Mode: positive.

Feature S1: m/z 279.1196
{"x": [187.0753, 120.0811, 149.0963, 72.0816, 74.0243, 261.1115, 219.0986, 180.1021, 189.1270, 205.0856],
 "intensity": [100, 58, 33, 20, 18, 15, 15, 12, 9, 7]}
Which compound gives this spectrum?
Losses from the precursor: C2H4O2 to 219.0986. Fragments with one fitting formula: 149.0963 C10H13O+, 74.0243 C2H4NO2+. Elutes at 2.9 min.

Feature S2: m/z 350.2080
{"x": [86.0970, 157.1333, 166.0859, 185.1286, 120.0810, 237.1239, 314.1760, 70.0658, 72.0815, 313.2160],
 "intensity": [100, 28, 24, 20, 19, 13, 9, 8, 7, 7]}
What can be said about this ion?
Likely Ile-Ala-Phe, CCC(C)C(N)C(=O)NC(C)C(=O)NC(Cc1ccccc1)C(=O)O or a close isomer (C18H27N3O4, [M+H]+). Likely class: Polypeptides. Estimated probability 0.70. Elutes at 2.9 min.
Peaks:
- 70.0658 = C4H8N+
- 72.0815 = C4H10N+
- 86.0970 = C5H12N+
- 120.0810 = C8H10N+
- 157.1333 = C8H17N2O+
- 166.0859 = C9H12NO2+
- 185.1286 = C9H17N2O2+
- 237.1239 = C12H17N2O3+
Chance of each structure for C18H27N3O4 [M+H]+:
- Ile-Ala-Phe, CCC(C)C(N)C(=O)NC(C)C(=O)NC(Cc1ccccc1)C(=O)O (0.70)
- Leu-Ala-Phe, CC(C)CC(N)C(=O)NC(C)C(=O)NC(Cc1ccccc1)C(=O)O (0.06)
- other (0.24)

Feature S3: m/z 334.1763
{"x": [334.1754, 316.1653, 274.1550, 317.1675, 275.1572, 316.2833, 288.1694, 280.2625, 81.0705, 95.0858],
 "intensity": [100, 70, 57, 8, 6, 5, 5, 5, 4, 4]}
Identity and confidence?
Tentative composition C17H24N3O4+. Estimated probability 0.54. Elutes at 3.0 min.
Peaks:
- 81.0705 = C6H9+
- 95.0858 = C7H11+
- 274.1550 = C15H20N3O2+ (loss of C2H4O2)
- 316.1653 = C17H22N3O3+ (loss of H2O)
- 334.1754 = C17H24N3O4+ precursor

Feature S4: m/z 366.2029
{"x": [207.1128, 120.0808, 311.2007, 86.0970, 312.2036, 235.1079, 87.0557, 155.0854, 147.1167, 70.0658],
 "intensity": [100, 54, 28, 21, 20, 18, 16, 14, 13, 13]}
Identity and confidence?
Tentative composition C18H28N3O5+. Estimated probability 0.53. Elutes at 3.0 min.
Peaks:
- 70.0658 = C4H8N+
- 86.0970 = C5H12N+
- 87.0557 = C3H7N2O+
- 120.0808 = C8H10N+
- 147.1167 = C11H15+
- 155.0854 = C12H11+
- 207.1128 = C11H15N2O2+
- 235.1079 = C12H15N2O3+
Chance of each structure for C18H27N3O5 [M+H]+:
- Ser-Phe-Leu, CC(C)CC(NC(=O)C(Cc1ccccc1)NC(=O)C(N)CO)C(=O)O (0.14)
- Ser-Phe-Ile, CCC(C)C(NC(=O)C(Cc1ccccc1)NC(=O)C(N)CO)C(=O)O (0.07)
- Leu-Ser-Phe, CC(C)CC(N)C(=O)NC(CO)C(=O)NC(Cc1ccccc1)C(=O)O (0.06)
- Phe-Ser-Ile, CCC(C)C(NC(=O)C(CO)NC(=O)C(N)Cc1ccccc1)C(=O)O (0.04)
- Ala-Tyr-Ile, CCC(C)C(NC(=O)C(Cc1ccc(O)cc1)NC(=O)C(C)N)C(=O)O (0.03)
- other (0.66)

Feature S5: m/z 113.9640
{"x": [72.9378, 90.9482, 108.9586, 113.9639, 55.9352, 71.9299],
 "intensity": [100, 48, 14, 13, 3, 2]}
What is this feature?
Likely iron adduct ion: FeC2H4NO+. Estimated probability 0.97. Elutes at 2.9 min.

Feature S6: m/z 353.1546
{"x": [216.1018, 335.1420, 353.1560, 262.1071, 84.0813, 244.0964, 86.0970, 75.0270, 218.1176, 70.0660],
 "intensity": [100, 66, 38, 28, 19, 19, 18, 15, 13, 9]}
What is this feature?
Fragments with one fitting formula: 86.0970 C5H12N+, 84.0813 C5H10N+. Elutes at 2.8 min.

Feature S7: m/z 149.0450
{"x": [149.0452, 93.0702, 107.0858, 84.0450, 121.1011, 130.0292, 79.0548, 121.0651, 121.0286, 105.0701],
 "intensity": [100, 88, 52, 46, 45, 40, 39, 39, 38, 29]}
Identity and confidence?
Fragments with one fitting formula: 84.0450 C4H6NO+, 79.0548 C6H7+. Elutes at 2.9 min.

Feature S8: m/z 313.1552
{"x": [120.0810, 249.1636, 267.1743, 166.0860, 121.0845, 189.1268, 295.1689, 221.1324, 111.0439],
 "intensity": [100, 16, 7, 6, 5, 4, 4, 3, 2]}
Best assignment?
Likely Phe-Phe, NC(Cc1ccccc1)C(=O)NC(Cc1ccccc1)C(=O)O or a close isomer (C18H20N2O3, [M+H]+). Estimated probability 0.83. Elutes at 2.9 min.
Peaks:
- 120.0810 = C8H10N+
- 166.0860 = C9H12NO2+
- 189.1268 = C13H17O+
Chance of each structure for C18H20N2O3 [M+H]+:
- Phe-Phe, NC(Cc1ccccc1)C(=O)NC(Cc1ccccc1)C(=O)O (0.83)
- other (0.17)

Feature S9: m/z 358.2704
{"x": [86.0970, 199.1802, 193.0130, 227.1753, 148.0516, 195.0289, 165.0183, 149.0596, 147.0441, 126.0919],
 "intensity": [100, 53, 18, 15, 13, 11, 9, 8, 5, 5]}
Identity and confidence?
Ion C18H36N3O4+, likely [M+H]+ of C18H35N3O4; structure open. Estimated probability 0.93. Elutes at 3.1 min.
Peaks:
- 86.0970 = C5H12N+
- 126.0919 = C7H12NO+
- 147.0441 = C9H7O2+
- 148.0516 = C7H6N3O+
- 149.0596 = C9H9O2+
- 165.0183 = C8H5O4+
- 199.1802 = C11H23N2O+
- 227.1753 = C12H23N2O2+
Chance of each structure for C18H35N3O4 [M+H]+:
- Leu-leu-leu, CC(C)CC(N)C(=O)NC(CC(C)C)C(=O)NC(CC(C)C)C(=O)O (0.17)
- other (0.83)

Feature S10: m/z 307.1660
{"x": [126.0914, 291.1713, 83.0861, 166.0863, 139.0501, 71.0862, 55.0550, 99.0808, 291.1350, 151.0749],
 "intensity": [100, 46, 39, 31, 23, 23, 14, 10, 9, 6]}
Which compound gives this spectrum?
Tentative composition C16H23N2O4+. A better scan would help confirm this. Estimated probability 0.64. Elutes at 3.1 min.
Peaks:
- 55.0550 = C4H7+
- 71.0862 = C5H11+
- 83.0861 = C6H11+
- 99.0808 = C6H11O+
- 126.0914 = C7H12NO+
- 139.0501 = C6H7N2O2+
- 151.0749 = C9H11O2+
- 166.0863 = C9H12NO2+
- 291.1350 = C15H19N2O4+ (loss of CH4)

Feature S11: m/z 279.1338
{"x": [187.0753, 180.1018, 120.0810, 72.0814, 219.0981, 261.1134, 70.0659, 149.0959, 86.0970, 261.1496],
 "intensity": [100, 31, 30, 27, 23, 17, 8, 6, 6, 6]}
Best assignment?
The ion is C14H19N2O4+. Likely class: Carboxylic acids and derivatives. A better scan would help confirm this. Estimated probability 0.95. Elutes at 2.9 min.
Peaks:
- 70.0659 = C4H8N+
- 72.0814 = C4H10N+
- 86.0970 = C5H12N+
- 120.0810 = C8H10N+
- 149.0959 = C10H13O+
- 180.1018 = C10H14NO2+ (loss of C4H5NO2)
- 187.0753 = C12H11O2+ (loss of C2H8N2O2)

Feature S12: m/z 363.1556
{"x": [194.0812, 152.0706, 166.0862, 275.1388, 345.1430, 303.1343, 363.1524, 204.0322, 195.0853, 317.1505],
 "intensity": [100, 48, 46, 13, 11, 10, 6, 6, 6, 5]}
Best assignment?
Tentative composition C18H23N2O6+. Estimated probability 0.50. Elutes at 2.9 min.
Peaks:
- 152.0706 = C8H10NO2+
- 166.0862 = C9H12NO2+
- 194.0812 = C10H12NO3+
- 275.1388 = C15H19N2O3+ (loss of C3H4O3)
- 303.1343 = C16H19N2O4+ (loss of C2H4O2)
- 317.1505 = C17H21N2O4+ (loss of CH2O2)
- 363.1524 = C18H23N2O6+ precursor

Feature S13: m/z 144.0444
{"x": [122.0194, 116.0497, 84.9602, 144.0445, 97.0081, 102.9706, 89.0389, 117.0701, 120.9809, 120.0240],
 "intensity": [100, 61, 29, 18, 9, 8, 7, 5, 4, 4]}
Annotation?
The ion is C9H6NO+. Much of the strong signal is not assigned to this ion. Elutes at 3.0 min.

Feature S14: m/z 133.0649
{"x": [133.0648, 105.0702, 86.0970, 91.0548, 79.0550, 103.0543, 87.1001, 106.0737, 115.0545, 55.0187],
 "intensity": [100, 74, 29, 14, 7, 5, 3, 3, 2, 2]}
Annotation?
Losses from the precursor: CO to 105.0702, C2H2O to 91.0548. Fragments with one fitting formula: 105.0702 C8H9+, 103.0543 C8H7+, 91.0548 C7H7+, 86.0970 C5H12N+. Elutes at 3.1 min.

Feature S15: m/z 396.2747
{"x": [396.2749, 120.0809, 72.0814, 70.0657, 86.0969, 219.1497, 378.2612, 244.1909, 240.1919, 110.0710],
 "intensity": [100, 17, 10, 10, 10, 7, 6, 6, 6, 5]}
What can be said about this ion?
Tentative composition C22H38NO5+. Estimated probability 0.78. Elutes at 2.8 min.
Peaks:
- 70.0657 = C4H8N+
- 72.0814 = C4H10N+
- 86.0969 = C5H12N+
- 120.0809 = C8H10N+
- 244.1909 = C13H26NO3+
- 396.2749 = C22H38NO5+ precursor

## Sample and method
Sample origin: Rattus norvegicus
Acquired on: Q Exactive
Latitude and longitude as deposited: 42.06 N, 87.67 W
Method: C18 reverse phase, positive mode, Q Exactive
Material: feces
Time: time point 2
Treatment: prebiotic diet (GOS and polydextrose)
Extract: methanol-water methanol-water (1:1)
Strain: Sprague Dawley
Dataset: ONR Primary - Stool and Plasma
Tags: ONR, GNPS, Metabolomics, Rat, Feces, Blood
